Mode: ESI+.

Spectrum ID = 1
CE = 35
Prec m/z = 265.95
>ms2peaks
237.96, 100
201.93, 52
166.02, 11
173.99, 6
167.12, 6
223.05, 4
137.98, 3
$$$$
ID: Likely inorganic or metal-containing ion. This scan alone may not settle the call. Estimated probability 0.78. Retention time: 4.0 min.

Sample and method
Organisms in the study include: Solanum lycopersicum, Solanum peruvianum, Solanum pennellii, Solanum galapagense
MS platform: LTQ-FT (Thermo Fisher Scientific)
This injection: tissue: fruit; organism: Solanum peruvianum; cultivar: LA3858
Project: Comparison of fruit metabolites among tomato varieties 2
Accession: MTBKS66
